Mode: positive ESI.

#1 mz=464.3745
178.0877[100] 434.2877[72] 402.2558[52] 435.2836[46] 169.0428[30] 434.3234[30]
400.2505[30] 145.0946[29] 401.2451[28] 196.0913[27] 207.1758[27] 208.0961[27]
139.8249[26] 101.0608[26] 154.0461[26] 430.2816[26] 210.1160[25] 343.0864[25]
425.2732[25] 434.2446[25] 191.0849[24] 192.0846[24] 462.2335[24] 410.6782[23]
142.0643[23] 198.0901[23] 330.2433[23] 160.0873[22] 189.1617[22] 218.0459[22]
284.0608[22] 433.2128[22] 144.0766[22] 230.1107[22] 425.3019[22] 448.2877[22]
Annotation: Best ion formula, uncertain: C28H50NO4+. Retention time: 331 s.

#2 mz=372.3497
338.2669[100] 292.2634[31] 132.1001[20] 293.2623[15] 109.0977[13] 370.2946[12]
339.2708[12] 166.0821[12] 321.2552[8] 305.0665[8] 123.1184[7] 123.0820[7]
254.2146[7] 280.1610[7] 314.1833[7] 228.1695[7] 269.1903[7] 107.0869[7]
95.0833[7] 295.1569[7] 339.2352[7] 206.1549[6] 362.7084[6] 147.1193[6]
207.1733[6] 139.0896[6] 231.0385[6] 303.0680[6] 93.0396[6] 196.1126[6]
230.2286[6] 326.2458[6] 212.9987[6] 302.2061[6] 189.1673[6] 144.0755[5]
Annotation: Best ion formula, uncertain: C22H46NO3+. A better scan would help confirm this. Much of the strong signal is not assigned to this ion. Retention time: 356 s.

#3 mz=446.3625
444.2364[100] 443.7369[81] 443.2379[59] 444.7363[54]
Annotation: Best ion formula, uncertain: C28H48NO3+. Retention time: 392 s.

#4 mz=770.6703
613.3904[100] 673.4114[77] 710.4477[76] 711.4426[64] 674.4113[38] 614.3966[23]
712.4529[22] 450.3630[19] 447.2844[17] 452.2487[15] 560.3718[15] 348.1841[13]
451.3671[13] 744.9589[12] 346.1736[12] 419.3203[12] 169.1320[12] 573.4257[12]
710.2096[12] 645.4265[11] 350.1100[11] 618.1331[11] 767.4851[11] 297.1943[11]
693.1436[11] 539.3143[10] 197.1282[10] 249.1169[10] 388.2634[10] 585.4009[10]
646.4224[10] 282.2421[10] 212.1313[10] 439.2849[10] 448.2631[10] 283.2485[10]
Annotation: Best ion formula, uncertain: C42H92NO10+. Another ion of the same compound would help confirm this. Retention time: 394 s.

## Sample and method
Organism: Cyanobacteria
Mass spectrometer: maXis
Preparation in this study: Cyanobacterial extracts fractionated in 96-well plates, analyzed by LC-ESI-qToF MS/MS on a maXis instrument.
Method: LC-ESI-qToF MS/MS, maXis
Dataset: Cyanobacteria
